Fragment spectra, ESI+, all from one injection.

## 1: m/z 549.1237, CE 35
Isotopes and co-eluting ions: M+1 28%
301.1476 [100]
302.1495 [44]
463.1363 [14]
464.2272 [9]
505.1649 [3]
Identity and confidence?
Tentative composition C25H25O14+. A better scan would help confirm this. It comes off at 51.2 min.

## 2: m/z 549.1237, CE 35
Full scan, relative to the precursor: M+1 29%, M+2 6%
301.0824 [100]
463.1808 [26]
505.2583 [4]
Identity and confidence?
Tentative composition C25H25O14+. A better scan would help confirm this. Some main peaks are unassigned, so the spectrum may be mixed. It comes off at 50.9 min.

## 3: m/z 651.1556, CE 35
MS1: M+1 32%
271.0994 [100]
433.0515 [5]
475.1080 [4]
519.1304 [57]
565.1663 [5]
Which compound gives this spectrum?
Composition C29H31O17+; not identified further. A better scan would help confirm this. Some main peaks are unassigned, so the spectrum may be mixed. It comes off at 51.0 min.

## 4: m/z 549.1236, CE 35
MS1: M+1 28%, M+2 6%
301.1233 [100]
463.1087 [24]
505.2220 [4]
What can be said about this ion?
Tentative composition C25H25O14+. A better scan would help confirm this. It comes off at 51.0 min.
Structure candidates, most likely first: Peonidin 3-(6''-malonyl-glucoside), COc1cc(-c2[o+]c3cc(O)cc(O)c3cc2OC2OC(COC(=O)CC(=O)O)C(O)C(O)C2O)ccc1O as [M]+: 0.12; Luteolin 4'-methyl ether 7-(6''-malonylglucoside), COc1ccc(-c2cc(=O)c3c(O)cc(OC4OC(COC(=O)CC(=O)O)C(O)C(O)C4O)cc3o2)cc1O as [M+H]+: 0.04; Chrysoeriol 7-O-(6''-malonyl-glucoside), COc1cc(-c2cc(=O)c3c(O)cc(OC4OC(COC(=O)CC(=O)O)C(O)C(O)C4O)cc3o2)ccc1O as [M+H]+: 0.04; COc1c(OC2OC(COC(=O)CC(=O)O)C(O)C(O)C2O)cc2occ(-c3ccc(O)cc3)c(=O)c2c1O as [M+H]+: 0.03; not listed: 0.77
Peak formulas, by exact mass: m/z 301.1233 C21H17O2+

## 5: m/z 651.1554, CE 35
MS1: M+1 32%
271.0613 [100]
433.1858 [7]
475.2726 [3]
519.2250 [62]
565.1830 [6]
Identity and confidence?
Composition C29H31O17+; not identified further. A better scan would help confirm this. It comes off at 51.0 min.
Peak formulas, by exact mass: m/z 271.0613 C15H11O5+

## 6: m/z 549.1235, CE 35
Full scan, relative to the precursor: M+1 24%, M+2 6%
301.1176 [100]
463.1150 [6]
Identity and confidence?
Tentative composition C25H25O14+. A better scan would help confirm this. Some main peaks are unassigned, so the spectrum may be mixed. It comes off at 51.4 min.

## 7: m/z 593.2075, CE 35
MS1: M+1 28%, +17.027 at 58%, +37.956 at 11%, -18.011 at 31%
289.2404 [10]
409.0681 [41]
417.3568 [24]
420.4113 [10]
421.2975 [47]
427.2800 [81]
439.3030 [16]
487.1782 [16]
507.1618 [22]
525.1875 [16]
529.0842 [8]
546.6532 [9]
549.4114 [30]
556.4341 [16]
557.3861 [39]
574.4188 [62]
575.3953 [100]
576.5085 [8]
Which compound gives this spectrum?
Tentative composition C25H37O16+. Another ion of the same compound would help confirm this. Some main peaks are unassigned, so the spectrum may be mixed. It comes off at 51.0 min.

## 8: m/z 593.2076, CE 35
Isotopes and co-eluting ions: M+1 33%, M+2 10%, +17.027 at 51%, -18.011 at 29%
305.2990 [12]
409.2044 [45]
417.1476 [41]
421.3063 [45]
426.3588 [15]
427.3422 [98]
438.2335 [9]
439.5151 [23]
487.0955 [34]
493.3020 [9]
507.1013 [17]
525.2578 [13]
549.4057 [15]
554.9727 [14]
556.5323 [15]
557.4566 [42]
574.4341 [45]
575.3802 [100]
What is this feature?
Tentative composition C25H37O16+. Another ion of the same compound would help confirm this. Some main peaks are unassigned, so the spectrum may be mixed. It comes off at 51.0 min.

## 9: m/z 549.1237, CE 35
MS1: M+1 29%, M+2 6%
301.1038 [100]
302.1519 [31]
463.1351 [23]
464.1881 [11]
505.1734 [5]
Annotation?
Tentative composition C25H25O14+. A better scan would help confirm this. It comes off at 51.1 min.

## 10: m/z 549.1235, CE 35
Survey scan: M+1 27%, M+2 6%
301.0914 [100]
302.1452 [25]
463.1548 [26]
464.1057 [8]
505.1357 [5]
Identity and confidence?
Tentative composition C25H25O14+. A better scan would help confirm this. It comes off at 50.7 min.
Structure candidates, most likely first: Peonidin 3-(6''-malonyl-glucoside), COc1cc(-c2[o+]c3cc(O)cc(O)c3cc2OC2OC(COC(=O)CC(=O)O)C(O)C(O)C2O)ccc1O as [M]+: 0.12; Luteolin 4'-methyl ether 7-(6''-malonylglucoside), COc1ccc(-c2cc(=O)c3c(O)cc(OC4OC(COC(=O)CC(=O)O)C(O)C(O)C4O)cc3o2)cc1O as [M+H]+: 0.04; Chrysoeriol 7-O-(6''-malonyl-glucoside), COc1cc(-c2cc(=O)c3c(O)cc(OC4OC(COC(=O)CC(=O)O)C(O)C(O)C4O)cc3o2)ccc1O as [M+H]+: 0.04; COc1c(OC2OC(COC(=O)CC(=O)O)C(O)C(O)C2O)cc2occ(-c3ccc(O)cc3)c(=O)c2c1O as [M+H]+: 0.03; not listed: 0.77
Peak formulas, by exact mass: m/z 505.1357 C24H25O12+ (CO2 lost); m/z 301.0914 C13H17O8+

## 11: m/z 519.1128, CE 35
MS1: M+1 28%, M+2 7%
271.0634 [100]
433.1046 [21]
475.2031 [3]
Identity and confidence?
Tentative composition C24H23O13+. A better scan would help confirm this. It comes off at 50.3 min.

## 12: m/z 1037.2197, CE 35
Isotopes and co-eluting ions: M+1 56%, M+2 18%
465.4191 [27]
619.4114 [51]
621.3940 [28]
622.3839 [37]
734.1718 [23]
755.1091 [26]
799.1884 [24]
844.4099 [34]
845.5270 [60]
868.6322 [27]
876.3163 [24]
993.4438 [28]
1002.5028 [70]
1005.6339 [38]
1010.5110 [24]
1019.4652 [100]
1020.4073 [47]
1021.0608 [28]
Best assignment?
Tentative composition C48H45O26+. Another ion of the same compound would help confirm this. Some main peaks are unassigned, so the spectrum may be mixed. It comes off at 50.1 min.

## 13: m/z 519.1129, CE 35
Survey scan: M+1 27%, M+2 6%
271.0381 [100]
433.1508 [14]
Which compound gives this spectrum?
Tentative composition C24H23O13+. A better scan would help confirm this. It comes off at 50.4 min.
Structure candidates, most likely first: O=C(O)CC(=O)OCC1OC(Oc2cc(O)c3c(=O)cc(-c4ccc(O)cc4)oc3c2)C(O)C(O)C1O as [M+H]+: 0.13; Malonylgenistin, O=C(O)CC(=O)OCC1OC(Oc2cc(O)c3c(=O)c(-c4ccc(O)cc4)coc3c2)C(O)C(O)C1O as [M+H]+: 0.07; Pelargonidin 3-O-(6-O-malonyl-glucoside), O=C(O)CC(=O)OCC1OC(Oc2cc3c(O)cc(O)cc3[o+]c2-c2ccc(O)cc2)C(O)C(O)C1O as [M]+: 0.07; not listed: 0.73

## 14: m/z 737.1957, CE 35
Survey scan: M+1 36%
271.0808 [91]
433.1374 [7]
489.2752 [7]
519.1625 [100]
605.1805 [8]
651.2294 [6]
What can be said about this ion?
Ranked ion formulas (unconfirmed): C34H38KN2O14+ (97% of fragment height). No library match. It comes off at 50.5 min.

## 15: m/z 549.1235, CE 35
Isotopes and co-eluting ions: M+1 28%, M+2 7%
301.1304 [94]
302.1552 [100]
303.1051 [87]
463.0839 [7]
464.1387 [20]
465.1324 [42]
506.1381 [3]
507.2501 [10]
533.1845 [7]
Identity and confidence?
Tentative composition C25H25O14+. A better scan would help confirm this. It comes off at 51.0 min.

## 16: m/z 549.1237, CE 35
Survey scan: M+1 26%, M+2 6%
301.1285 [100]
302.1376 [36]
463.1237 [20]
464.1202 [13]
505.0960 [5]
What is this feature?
Tentative composition C25H25O14+. A better scan would help confirm this. It comes off at 51.1 min.

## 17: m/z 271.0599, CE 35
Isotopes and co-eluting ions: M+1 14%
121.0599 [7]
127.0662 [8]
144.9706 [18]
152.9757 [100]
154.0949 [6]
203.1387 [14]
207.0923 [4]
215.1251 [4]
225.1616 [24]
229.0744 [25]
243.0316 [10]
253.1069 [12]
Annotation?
Tentative composition C15H11O5+. May be an in-source fragment. Some main peaks are unassigned, so the spectrum may be mixed. It comes off at 50.2 min.

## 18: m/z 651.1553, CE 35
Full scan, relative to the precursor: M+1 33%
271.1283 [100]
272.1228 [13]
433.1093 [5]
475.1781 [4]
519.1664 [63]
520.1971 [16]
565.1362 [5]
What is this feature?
Composition C29H31O17+; not identified further. A better scan would help confirm this. Some main peaks are unassigned, so the spectrum may be mixed. It comes off at 50.9 min.

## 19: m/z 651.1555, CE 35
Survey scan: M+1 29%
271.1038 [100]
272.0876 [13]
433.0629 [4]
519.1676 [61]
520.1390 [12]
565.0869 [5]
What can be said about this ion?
Composition C29H31O17+; not identified further. A better scan would help confirm this. It comes off at 50.9 min.

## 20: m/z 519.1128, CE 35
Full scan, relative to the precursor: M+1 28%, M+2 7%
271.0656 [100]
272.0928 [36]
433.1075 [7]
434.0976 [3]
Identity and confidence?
Tentative composition C24H23O13+. It comes off at 50.4 min.
Structure candidates, most likely first: O=C(O)CC(=O)OCC1OC(Oc2cc(O)c3c(=O)cc(-c4ccc(O)cc4)oc3c2)C(O)C(O)C1O as [M+H]+: 0.28; Malonylgenistin, O=C(O)CC(=O)OCC1OC(Oc2cc(O)c3c(=O)c(-c4ccc(O)cc4)coc3c2)C(O)C(O)C1O as [M+H]+: 0.06; Pelargonidin 3-O-(6-O-malonyl-glucoside), O=C(O)CC(=O)OCC1OC(Oc2cc3c(O)cc(O)cc3[o+]c2-c2ccc(O)cc2)C(O)C(O)C1O as [M]+: 0.04; not listed: 0.62
Peak formulas, by exact mass: m/z 271.0656 C8H15O10+

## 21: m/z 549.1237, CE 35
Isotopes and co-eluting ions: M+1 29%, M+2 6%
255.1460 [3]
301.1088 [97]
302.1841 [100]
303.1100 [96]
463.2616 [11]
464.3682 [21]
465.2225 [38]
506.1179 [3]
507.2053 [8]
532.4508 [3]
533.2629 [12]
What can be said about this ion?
Tentative composition C25H25O14+. A better scan would help confirm this. It comes off at 51.1 min.

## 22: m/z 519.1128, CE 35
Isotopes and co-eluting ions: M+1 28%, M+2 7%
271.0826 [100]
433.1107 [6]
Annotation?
Tentative composition C24H23O13+. A better scan would help confirm this. It comes off at 50.4 min.

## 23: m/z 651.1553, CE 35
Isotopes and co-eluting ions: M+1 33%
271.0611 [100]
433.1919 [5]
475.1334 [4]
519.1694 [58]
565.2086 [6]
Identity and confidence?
Composition C29H31O17+; not identified further. A better scan would help confirm this. It comes off at 50.9 min.
Peak formulas, by exact mass: m/z 271.0611 C15H11O5+

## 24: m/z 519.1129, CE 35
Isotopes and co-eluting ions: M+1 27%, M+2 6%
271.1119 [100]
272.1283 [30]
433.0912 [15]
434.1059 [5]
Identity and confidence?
Tentative composition C24H23O13+. A better scan would help confirm this. It comes off at 50.4 min.
Structure candidates, most likely first: O=C(O)CC(=O)OCC1OC(Oc2cc(O)c3c(=O)cc(-c4ccc(O)cc4)oc3c2)C(O)C(O)C1O as [M+H]+: 0.13; Malonylgenistin, O=C(O)CC(=O)OCC1OC(Oc2cc(O)c3c(=O)c(-c4ccc(O)cc4)coc3c2)C(O)C(O)C1O as [M+H]+: 0.07; Pelargonidin 3-O-(6-O-malonyl-glucoside), O=C(O)CC(=O)OCC1OC(Oc2cc3c(O)cc(O)cc3[o+]c2-c2ccc(O)cc2)C(O)C(O)C1O as [M]+: 0.07; not listed: 0.73
Peak formulas, by exact mass: m/z 271.1119 C20H15O+

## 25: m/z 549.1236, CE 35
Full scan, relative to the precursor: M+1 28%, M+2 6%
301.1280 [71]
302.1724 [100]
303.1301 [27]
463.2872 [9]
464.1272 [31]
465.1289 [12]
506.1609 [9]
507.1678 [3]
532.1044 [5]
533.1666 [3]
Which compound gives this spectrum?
Tentative composition C25H25O14+. A better scan would help confirm this. Some main peaks are unassigned, so the spectrum may be mixed. It comes off at 51.0 min.

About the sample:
Listed for the study as a whole: Petroselinum crispum, blank sample
Mass spectrometer: LTQ-FT (Thermo Fisher Scientific)
This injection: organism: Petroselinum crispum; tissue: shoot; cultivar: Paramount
Title: LC-MS analysis of parsley
Repository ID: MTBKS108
